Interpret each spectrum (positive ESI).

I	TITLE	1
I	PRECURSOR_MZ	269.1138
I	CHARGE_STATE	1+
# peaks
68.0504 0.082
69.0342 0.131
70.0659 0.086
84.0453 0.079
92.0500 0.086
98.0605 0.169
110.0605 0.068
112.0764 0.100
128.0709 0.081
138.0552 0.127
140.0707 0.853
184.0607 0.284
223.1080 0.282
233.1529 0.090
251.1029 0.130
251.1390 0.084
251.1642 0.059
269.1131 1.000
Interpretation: Precursor loses H2O to 251.1029, CH2O2 to 223.1080, C5H7NO3 to 140.0707. Ion formula probably C12H17N2O5+. The call may need more than this one scan. It comes off at 4.7 min.
Structure candidates for C12H16N2O5 [M+H]+, most likely first: 0.16 NC(CCCCn1cc(C(=O)O)ccc1=O)C(=O)O; 0.84 not listed

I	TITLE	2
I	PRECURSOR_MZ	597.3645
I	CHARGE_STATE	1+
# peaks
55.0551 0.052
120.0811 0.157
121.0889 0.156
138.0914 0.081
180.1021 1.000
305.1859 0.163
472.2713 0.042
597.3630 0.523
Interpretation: Small ions: 120.0811 C8H10N+, 55.0551 C4H7+. It comes off at 3.3 min.

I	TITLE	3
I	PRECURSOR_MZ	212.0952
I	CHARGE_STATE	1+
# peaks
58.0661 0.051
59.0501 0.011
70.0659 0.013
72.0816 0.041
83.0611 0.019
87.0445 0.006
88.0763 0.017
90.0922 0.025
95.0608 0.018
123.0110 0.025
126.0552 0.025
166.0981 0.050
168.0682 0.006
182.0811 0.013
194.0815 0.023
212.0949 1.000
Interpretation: Assigned ions: 126.0552 C6H8NO2+, 90.0922 C4H12NO+, 72.0816 C4H10N+, 58.0661 C3H8N+. Ion formula probably C7H18NO4S+. It comes off at 6.9 min.
Structure candidates for C7H17NO4S [M+H]+, most likely first: 0.23 C[N+](C)(CCO)CCCS(=O)(=O)[O-]; 0.77 not listed

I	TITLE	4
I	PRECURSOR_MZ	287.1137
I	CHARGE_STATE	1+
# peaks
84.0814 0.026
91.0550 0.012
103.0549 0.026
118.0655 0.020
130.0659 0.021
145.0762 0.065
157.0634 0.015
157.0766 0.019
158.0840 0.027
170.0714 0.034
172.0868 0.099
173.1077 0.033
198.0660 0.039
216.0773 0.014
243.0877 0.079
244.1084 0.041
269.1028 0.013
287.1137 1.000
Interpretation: Precursor loses H2O to 269.1028, HNCO to 244.1084. Assigned ions: 243.0877 C12H11N4O2+, 172.0868 C10H10N3+, 145.0762 C9H9N2+. Likely 10-(2-hydroxyethyl)-7,8-dimethylbenzo[g]pteridine-2,4-dione, Cc1cc2nc3c(=O)[nH]c(=O)nc-3n(CCO)c2cc1C (C14H14N4O3, [M+H]+). Likely class: Pteridines and derivatives. It comes off at 4.1 min.
Structure candidates for C14H14N4O3 [M+H]+, most likely first: 0.71 10-(2-hydroxyethyl)-7,8-dimethylbenzo[g]pteridine-2,4-dione, Cc1cc2nc3c(=O)[nH]c(=O)nc-3n(CCO)c2cc1C; 0.03 10-(methoxymethyl)-7,8-dimethylbenzo[g]pteridine-2,4-dione, COCn1c2nc(=O)[nH]c(=O)c-2nc2cc(C)c(C)cc21; 0.26 not listed

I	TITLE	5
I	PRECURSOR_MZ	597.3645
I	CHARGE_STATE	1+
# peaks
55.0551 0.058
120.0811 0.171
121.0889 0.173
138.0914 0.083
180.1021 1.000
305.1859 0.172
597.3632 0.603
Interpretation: Small ions: 120.0811 C8H10N+, 55.0551 C4H7+. It comes off at 3.3 min.

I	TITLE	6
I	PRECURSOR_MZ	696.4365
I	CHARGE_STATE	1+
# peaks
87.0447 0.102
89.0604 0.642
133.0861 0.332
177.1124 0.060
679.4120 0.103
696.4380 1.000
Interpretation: Precursor loses NH3 to 679.4120. Assigned ions: 679.4120 C30H63O16+, 177.1124 C8H17O4+, 133.0861 C6H13O3+, 89.0604 C4H9O2+, 87.0447 C4H7O2+. Likely HO-PEG15-OH, OCCOCCOCCOCCOCCOCCOCCOCCOCCOCCOCCOCCOCCOCCOCCO (C30H62O16, [M+NH4]+). Likely class: Organooxygen compounds. It comes off at 3.3 min.
Structure candidates for C30H62O16 [M+NH4]+, most likely first: 0.89 HO-PEG15-OH, OCCOCCOCCOCCOCCOCCOCCOCCOCCOCCOCCOCCOCCOCCOCCO; 0.11 not listed

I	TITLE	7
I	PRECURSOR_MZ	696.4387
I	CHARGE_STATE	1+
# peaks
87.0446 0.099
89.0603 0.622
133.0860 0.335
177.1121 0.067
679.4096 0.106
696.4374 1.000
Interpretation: Precursor loses NH3 to 679.4096. Likely HO-PEG15-OH, OCCOCCOCCOCCOCCOCCOCCOCCOCCOCCOCCOCCOCCOCCOCCO (C30H62O16, [M+NH4]+). It comes off at 3.2 min.
Structure candidates for C30H62O16 [M+NH4]+, most likely first: 0.89 HO-PEG15-OH, OCCOCCOCCOCCOCCOCCOCCOCCOCCOCCOCCOCCOCCOCCOCCO; 0.11 not listed

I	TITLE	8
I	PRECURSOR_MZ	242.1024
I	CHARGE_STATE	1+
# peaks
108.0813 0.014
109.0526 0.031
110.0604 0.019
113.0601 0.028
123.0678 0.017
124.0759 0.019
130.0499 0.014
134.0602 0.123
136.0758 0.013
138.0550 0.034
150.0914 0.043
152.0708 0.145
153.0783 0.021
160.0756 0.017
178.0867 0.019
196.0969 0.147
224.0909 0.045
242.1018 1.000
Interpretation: Precursor loses H2O to 224.0909, CH2O2 to 196.0969, CH2O2 + H2O to 178.0867, C5H7NO3 to 113.0601. Small ions: 130.0499 C5H8NO3+, 108.0813 C7H10N+. It comes off at 6.6 min.

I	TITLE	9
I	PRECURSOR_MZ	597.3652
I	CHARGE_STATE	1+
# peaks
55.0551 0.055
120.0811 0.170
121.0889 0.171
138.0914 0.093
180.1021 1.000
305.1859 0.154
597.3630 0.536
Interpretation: Small ions: 120.0811 C8H10N+, 55.0551 C4H7+. It comes off at 3.2 min.

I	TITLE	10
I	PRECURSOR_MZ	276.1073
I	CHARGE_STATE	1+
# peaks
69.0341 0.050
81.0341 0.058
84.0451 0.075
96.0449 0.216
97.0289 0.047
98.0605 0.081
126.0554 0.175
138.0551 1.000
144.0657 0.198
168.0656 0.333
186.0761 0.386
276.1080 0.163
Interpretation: Precursor loses C5H8O4 to 144.0657, C6H12O6 to 96.0449. Fragment formulas: 186.0761 C8H12NO4+, 168.0656 C8H10NO3+, 138.0551 C7H8NO2+. Likely N-Acetylmuramic Acid, CC(=O)NC1C(O)OC(CO)C(O)C1OC(C)C(=O)O or a close isomer (C11H19NO8, [M+H-H2O]+). It comes off at 5.4 min.
Structure candidates, most likely first: 0.38 N-Acetylmuramic Acid, CC(=O)NC1C(O)OC(CO)C(O)C1OC(C)C(=O)O as [M+H-H2O]+; 0.13 CC(O)=NC1C2OCC(O2)C(O)C1OC(C)C(=O)O as [M+H]+; 0.49 not listed

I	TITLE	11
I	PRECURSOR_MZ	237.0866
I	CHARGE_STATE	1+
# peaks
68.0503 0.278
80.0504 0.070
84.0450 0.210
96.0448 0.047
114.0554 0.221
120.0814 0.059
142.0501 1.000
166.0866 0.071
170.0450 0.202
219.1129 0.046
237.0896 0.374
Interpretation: Fragments: 142.0501 C6H8NO3+, 114.0554 C5H8NO2+, 68.0503 C4H6N+. Ion formula probably C11H13N2O4+. It comes off at 5.2 min.
Structure candidates for C11H12N2O4 [M+H]+, most likely first: 0.16 O=C(CN1C(=O)CCC1C(=O)O)c1ccc[nH]1 (in silico); 0.84 not listed

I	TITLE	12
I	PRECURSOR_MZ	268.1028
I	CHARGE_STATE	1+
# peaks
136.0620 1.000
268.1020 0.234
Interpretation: Ion formula probably C10H14N5O4+. The spectrum may be mixed. It comes off at 6.2 min.
Structure candidates for C10H13N5O4 [M+H]+, most likely first: 0.27 Adenosine, Nc1ncnc2c1ncn2C1OC(CO)C(O)C1O; 0.73 not listed

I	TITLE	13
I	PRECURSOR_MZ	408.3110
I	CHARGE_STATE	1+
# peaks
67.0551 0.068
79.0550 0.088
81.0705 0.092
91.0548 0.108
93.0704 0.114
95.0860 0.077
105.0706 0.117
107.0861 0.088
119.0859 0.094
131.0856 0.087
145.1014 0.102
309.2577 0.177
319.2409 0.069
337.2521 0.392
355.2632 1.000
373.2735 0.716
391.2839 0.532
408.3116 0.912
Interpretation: Precursor loses NH3 to 391.2839, H2O + NH3 to 373.2735. Assigned ions: 391.2839 C24H39O4+, 373.2735 C24H37O3+, 355.2632 C24H35O2+, 337.2521 C24H33O+. [M+NH4]+ of C24H38O4; a weak lead is 7alpha-hydroxy-3-oxo-5beta-cholan-24-oate, CC(CCC(=O)O)C1CCC2C3C(O)CC4CC(=O)CCC4(C)C3CCC12C or something close to it. Likely class: Steroids and steroid derivatives. It comes off at 3.1 min.
Structure candidates for C24H38O4 [M+NH4]+, most likely first: 0.30 Apocholic acid, CC(CCC(=O)O)C1CCC2=C3CCC4CC(O)CCC4(C)C3CC(O)C21C; 0.12 7alpha-hydroxy-3-oxo-5beta-cholan-24-oate, CC(CCC(=O)O)C1CCC2C3C(O)CC4CC(=O)CCC4(C)C3CCC12C; 0.58 not listed

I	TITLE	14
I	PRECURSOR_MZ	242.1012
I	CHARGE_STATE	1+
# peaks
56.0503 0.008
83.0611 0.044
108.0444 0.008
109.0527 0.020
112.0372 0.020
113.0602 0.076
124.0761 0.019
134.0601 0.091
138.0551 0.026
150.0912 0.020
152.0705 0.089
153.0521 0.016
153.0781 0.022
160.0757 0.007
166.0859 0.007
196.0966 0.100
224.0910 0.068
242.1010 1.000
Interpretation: Precursor loses H2O to 224.0910, CH2O2 to 196.0966. Ion formula probably C9H17NNaO5+. This scan alone may not settle the call. It comes off at 6.4 min.

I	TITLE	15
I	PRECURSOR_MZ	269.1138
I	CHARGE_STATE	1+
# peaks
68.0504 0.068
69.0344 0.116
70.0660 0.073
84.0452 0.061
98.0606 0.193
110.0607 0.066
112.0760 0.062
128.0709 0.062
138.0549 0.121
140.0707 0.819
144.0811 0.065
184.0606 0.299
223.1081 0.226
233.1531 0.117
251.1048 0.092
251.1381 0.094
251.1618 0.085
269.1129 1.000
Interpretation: Precursor loses CH2O2 to 223.1081, C5H7NO3 to 140.0707. Ion formula probably C12H17N2O5+. The call may need more than this one scan. It comes off at 4.9 min.
Structure candidates for C12H16N2O5 [M+H]+, most likely first: 0.16 NC(CCCCn1cc(C(=O)O)ccc1=O)C(=O)O; 0.84 not listed

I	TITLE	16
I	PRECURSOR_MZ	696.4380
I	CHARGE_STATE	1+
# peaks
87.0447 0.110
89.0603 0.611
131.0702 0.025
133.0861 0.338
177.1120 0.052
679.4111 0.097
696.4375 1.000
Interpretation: Precursor loses NH3 to 679.4111. Fragment formulas: 679.4111 C30H63O16+, 177.1120 C8H17O4+, 133.0861 C6H13O3+, 131.0702 C6H11O3+, 89.0603 C4H9O2+, 87.0447 C4H7O2+. Likely HO-PEG15-OH, OCCOCCOCCOCCOCCOCCOCCOCCOCCOCCOCCOCCOCCOCCOCCO (C30H62O16, [M+NH4]+). It comes off at 3.4 min.
Structure candidates for C30H62O16 [M+NH4]+, most likely first: 0.89 HO-PEG15-OH, OCCOCCOCCOCCOCCOCCOCCOCCOCCOCCOCCOCCOCCOCCOCCO; 0.11 not listed

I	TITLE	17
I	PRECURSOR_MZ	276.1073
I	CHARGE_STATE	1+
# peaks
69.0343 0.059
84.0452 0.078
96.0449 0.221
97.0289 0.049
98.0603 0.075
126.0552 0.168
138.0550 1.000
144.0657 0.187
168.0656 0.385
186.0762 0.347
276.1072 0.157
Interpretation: Precursor loses C5H8O4 to 144.0657, C6H12O6 to 96.0449. Fragment formulas: 168.0656 C8H10NO3+, 138.0550 C7H8NO2+. Likely N-Acetylmuramic Acid, CC(=O)NC1C(O)OC(CO)C(O)C1OC(C)C(=O)O or a close isomer (C11H19NO8, [M+H-H2O]+). It comes off at 5.4 min.
Structure candidates, most likely first: 0.38 N-Acetylmuramic Acid, CC(=O)NC1C(O)OC(CO)C(O)C1OC(C)C(=O)O as [M+H-H2O]+; 0.13 CC(O)=NC1C2OCC(O2)C(O)C1OC(C)C(=O)O as [M+H]+; 0.49 not listed

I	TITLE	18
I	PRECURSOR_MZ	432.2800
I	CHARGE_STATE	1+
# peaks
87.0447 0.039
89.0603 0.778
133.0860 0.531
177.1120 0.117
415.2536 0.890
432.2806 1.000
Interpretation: Precursor loses NH3 to 415.2536. Fragments: 415.2536 C18H39O10+, 177.1120 C8H17O4+, 133.0860 C6H13O3+, 89.0603 C4H9O2+, 87.0447 C4H7O2+. Likely Nonaethylene glycol, OCCOCCOCCOCCOCCOCCOCCOCCOCCO (C18H38O10, [M+NH4]+). Likely class: Organooxygen compounds. It comes off at 3.4 min.
Structure candidates for C18H38O10 [M+NH4]+, most likely first: 0.87 Nonaethylene glycol, OCCOCCOCCOCCOCCOCCOCCOCCOCCO; 0.13 not listed

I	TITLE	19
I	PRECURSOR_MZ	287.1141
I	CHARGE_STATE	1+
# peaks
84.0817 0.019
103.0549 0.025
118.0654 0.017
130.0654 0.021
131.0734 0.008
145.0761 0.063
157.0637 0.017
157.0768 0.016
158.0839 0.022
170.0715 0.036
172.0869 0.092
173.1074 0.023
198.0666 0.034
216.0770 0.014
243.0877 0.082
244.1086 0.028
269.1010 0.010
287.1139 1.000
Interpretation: Precursor loses HNCO to 244.1086. Main product ions: 244.1086 C13H14N3O2+, 243.0877 C12H11N4O2+, 198.0666 C11H8N3O+, 172.0869 C10H10N3+, 170.0715 C10H8N3+, 145.0761 C9H9N2+. Likely 10-(2-hydroxyethyl)-7,8-dimethylbenzo[g]pteridine-2,4-dione, Cc1cc2nc3c(=O)[nH]c(=O)nc-3n(CCO)c2cc1C (C14H14N4O3, [M+H]+). Likely class: Pteridines and derivatives. It comes off at 4.2 min.
Structure candidates for C14H14N4O3 [M+H]+, most likely first: 0.71 10-(2-hydroxyethyl)-7,8-dimethylbenzo[g]pteridine-2,4-dione, Cc1cc2nc3c(=O)[nH]c(=O)nc-3n(CCO)c2cc1C; 0.03 10-(methoxymethyl)-7,8-dimethylbenzo[g]pteridine-2,4-dione, COCn1c2nc(=O)[nH]c(=O)c-2nc2cc(C)c(C)cc21; 0.26 not listed

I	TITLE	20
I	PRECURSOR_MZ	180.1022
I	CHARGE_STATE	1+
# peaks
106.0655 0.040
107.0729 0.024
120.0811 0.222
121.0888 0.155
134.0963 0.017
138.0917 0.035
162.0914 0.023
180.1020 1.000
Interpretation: Precursor loses H2O to 162.0914, C2H2O to 138.0917, C2H4O2 to 120.0811. Fragment formulas: 162.0914 C10H12NO+, 138.0917 C8H12NO+, 134.0963 C9H12N+, 120.0811 C8H10N+, 106.0655 C7H8N+. Ion C10H14NO2+, likely [M+H]+ of C10H13NO2; structure open. It comes off at 3.6 min.

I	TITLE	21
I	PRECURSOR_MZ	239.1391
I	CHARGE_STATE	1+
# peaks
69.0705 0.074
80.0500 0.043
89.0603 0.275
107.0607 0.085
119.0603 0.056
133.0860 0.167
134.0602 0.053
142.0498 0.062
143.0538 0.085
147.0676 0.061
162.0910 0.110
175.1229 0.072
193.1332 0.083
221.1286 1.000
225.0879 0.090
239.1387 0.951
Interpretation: Precursor loses H2O to 221.1286. Fragments: 221.1286 C12H17N2O2+, 193.1332 C11H17N2O+, 162.0910 C10H12NO+, 107.0607 C6H7N2+. Ion formula probably C12H19N2O3+. It comes off at 3.7 min.

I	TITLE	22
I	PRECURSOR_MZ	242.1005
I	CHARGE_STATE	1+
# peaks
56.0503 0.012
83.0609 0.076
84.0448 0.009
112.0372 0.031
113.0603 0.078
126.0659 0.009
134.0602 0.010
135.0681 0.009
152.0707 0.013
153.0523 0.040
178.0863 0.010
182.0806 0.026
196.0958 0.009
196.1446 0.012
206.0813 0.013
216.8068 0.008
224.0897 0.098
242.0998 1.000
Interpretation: Precursor loses H2O to 224.0897, C2H4O2 to 182.0806. Main product ions: 224.0897 C9H15NNaO4+, 153.0523 C6H10NaO3+, 113.0603 C6H9O2+. [M+Na]+ of C9H17NO5; best candidate, uncertain: pantothenic acid, CC(C)(CO)C(O)C(=O)NCCC(=O)O. It comes off at 6.2 min.
Structure candidates for C9H17NO5 [M+Na]+, most likely first: 0.58 pantothenic acid, CC(C)(CO)C(O)C(=O)NCCC(=O)O; 0.42 not listed

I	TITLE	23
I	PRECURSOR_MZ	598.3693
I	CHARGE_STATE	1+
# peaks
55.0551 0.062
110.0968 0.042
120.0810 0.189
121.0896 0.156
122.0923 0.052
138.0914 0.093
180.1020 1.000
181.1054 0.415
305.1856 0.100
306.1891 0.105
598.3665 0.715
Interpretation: Small ions: 120.0810 C8H10N+, 55.0551 C4H7+. It comes off at 3.5 min.

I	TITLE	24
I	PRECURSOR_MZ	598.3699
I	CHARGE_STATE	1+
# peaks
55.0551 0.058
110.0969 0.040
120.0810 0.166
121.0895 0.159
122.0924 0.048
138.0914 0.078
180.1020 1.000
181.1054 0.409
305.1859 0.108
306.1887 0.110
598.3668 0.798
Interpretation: Small ions: 120.0810 C8H10N+, 55.0551 C4H7+. It comes off at 3.5 min.

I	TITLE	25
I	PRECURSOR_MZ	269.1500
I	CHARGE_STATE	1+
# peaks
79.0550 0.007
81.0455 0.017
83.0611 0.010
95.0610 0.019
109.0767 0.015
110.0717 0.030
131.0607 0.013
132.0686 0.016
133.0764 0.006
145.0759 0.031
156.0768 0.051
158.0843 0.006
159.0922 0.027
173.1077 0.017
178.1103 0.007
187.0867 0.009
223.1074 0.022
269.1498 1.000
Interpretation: Precursor loses C2H6O to 223.1074. Ion formula probably C13H21N2O4+. The call may need more than this one scan. It comes off at 6.8 min.

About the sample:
Species: Homo sapiens
Instrument: Thermo Q Exactive HF hybrid Orbitrap
Study design: Global polar stool metabolomics in children at high risk of peanut allergy, comparing those who developed peanut allergy with those who stayed tolerant. Stool was sampled in infancy and again in mid-childhood from the same children.
Clinical group: not peanut allergic (tolerant)
Material: feces
Sample metadata: chromatography: HILIC; SeQuant ZIC-pHILIC (150 x 2.1 mm,5um); allergic infant: Tolerant 8 yrs
Title: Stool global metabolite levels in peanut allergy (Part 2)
